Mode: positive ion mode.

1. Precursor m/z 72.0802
72.0806 447 C4H10N+ precursor
57.0571 453
56.0580 93
56.0480 64
55.0541 999 C4H7+
Assignment: Likely formula C4H9N ([M+H]+, ion C4H10N+). Estimated probability 0.74. Elutes at 1.6 min.
Candidates for C4H9N [M+H]+, with the chance of each: Pyrrolidine, C1CCNC1 0.18 | but-1-en-2-amine, C=C(N)CC 0.03 | not listed 0.79

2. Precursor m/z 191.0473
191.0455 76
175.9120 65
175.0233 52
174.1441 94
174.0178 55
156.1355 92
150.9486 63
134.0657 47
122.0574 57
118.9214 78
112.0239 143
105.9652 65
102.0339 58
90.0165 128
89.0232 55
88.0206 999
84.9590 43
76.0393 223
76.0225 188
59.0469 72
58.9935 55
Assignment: Small ions: 76.0393 C2H6NO2+. Formula: undetermined. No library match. Elutes at 1.6 min.

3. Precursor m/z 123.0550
123.0550 999 C6H7N2O+ precursor
106.0281 66 C6H4NO+
96.0438 48 C5H6NO+
95.0454 71
81.0480 36
80.0494 337 C5H6N+
78.0339 126 C5H4N+
Assignment: [M+H]+ of C6H6N2O, probably Nicotinamide, NC(=O)c1cccnc1. Likely class: Pyridines and derivatives. Estimated probability 0.87. Elutes at 1.7 min.
Candidates for C6H6N2O [M+H]+, with the chance of each: Nicotinamide, NC(=O)c1cccnc1 0.87 | not listed 0.13

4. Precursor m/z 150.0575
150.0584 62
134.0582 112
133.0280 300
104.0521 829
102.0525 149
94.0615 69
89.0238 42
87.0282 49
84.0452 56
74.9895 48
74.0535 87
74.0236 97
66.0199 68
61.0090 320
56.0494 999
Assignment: Neutral losses: CH2O2 to 104.0521, CH4S to 102.0525. Small ions: 84.0452 C4H6NO+, 74.0236 C2H4NO2+, 56.0494 C3H6N+. Formula: undetermined. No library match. Elutes at 1.7 min.

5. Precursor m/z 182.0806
165.0535 318 C9H9O3+
148.0458 49
147.0432 180 C9H7O2+
137.0772 163
136.0741 999
124.9953 104
124.0447 102
123.0432 634 C7H7O2+
121.0530 59
120.0483 145
120.0115 40
119.0492 292 C8H7O+
104.1045 75
101.9489 50
91.0531 192 C7H7+
86.0974 92
79.0553 41
Assignment: Composition C9H12NO3+; not identified further. Likely class: Carboxylic acids and derivatives. This scan alone may not settle the call. Estimated probability 0.94. Elutes at 1.7 min.

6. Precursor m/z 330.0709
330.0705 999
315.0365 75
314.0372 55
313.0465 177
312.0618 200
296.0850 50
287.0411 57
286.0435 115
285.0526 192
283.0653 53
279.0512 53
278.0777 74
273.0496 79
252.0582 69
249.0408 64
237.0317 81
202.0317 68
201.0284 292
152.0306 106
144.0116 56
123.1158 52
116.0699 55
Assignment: Neutral losses: C5H7NO3 to 201.0284. Small ions: 116.0699 C5H10NO2+. Formula: undetermined. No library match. Elutes at 1.7 min.

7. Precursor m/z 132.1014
86.0968 999 C5H12N+
69.0702 255 C5H9+
Assignment: Tentatively Leucine, CC(C)CC(N)C(=O)O or a related isomer (C6H13NO2, [M+H]+). Likely class: Carboxylic acids and derivatives. Estimated probability 0.61. Elutes at 1.7 min.
Candidates for C6H13NO2 [M+H]+, with the chance of each: Leucine, CC(C)CC(N)C(=O)O 0.61 | Isoleucine, CCC(C)C(N)C(=O)O 0.05 | not listed 0.34

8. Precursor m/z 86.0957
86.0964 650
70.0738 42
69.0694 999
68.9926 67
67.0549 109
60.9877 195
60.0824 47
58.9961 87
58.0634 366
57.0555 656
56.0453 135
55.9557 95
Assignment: Neutral losses: NH3 to 69.0694, C2H4 to 58.0634. Small ions: 69.0694 C5H9+. Formula: undetermined. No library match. Elutes at 1.7 min.

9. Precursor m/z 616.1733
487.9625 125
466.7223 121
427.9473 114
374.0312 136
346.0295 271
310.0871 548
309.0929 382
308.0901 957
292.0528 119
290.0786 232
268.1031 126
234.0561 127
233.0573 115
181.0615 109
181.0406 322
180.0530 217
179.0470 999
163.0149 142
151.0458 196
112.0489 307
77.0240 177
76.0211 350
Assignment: Small ions: 77.0240 C2H5O3+. Formula: undetermined. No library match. Elutes at 1.7 min.

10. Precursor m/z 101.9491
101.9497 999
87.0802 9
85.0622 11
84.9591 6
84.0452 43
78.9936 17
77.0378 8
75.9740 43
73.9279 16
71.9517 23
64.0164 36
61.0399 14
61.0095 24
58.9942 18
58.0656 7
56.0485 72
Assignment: Formula: undetermined. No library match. Elutes at 1.8 min.

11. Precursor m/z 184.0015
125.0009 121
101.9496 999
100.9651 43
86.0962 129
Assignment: Likely inorganic or metal-containing ion. Estimated probability 0.80. Elutes at 1.9 min.

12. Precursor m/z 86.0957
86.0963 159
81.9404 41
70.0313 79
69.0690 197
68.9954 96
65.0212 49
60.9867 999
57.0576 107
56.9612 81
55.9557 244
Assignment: Neutral losses: NH3 to 69.0690. Small ions: 69.0690 C5H9+. Formula: undetermined. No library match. Elutes at 2.3 min.

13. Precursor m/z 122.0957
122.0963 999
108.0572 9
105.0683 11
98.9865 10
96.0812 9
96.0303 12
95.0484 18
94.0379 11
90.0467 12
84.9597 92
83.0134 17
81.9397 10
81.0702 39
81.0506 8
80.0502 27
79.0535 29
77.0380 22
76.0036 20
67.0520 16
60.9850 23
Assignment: Neutral losses: NH3 to 105.0683, C2H7N to 77.0380. Small ions: 96.0812 C6H10N+, 81.0702 C6H9+, 80.0502 C5H6N+, 79.0535 C6H7+, 77.0380 C6H5+. Formula: undetermined. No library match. Elutes at 2.5 min.

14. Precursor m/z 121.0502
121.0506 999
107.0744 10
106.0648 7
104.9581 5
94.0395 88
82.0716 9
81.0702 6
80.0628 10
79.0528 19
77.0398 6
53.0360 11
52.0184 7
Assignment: Neutral losses: HCN to 94.0395. Small ions: 94.0395 C4H4N3+, 52.0184 C3H2N+. Formula: undetermined. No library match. Elutes at 2.9 min.

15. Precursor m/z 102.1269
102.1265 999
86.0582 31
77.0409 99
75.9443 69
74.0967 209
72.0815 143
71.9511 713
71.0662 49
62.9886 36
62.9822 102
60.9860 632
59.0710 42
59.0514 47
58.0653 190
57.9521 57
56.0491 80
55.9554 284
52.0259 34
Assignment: Likely formula C6H15N ([M+H]+, ion C6H16N+). Elutes at 3.1 min.

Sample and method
Species named by the depositors: Homo sapiens
Mass spectrometer: 6545 Q-TOF LC/MS
Preparation in this study: 5 million A549 cells extracted with cold methanol/water, lyophilized, redissolved in acetonitrile/water; Agilent 1290 UHPLC with Poroshell 120 SB-C18 column, Agilent 6545 Q-TOF.
Project: Metabolomics Workbench ST001610 - GNPS Control (DMSO 0.1%; v/v) and 10 uM DRB18 treated A549 lung cancer cells in vitro for 48 hours
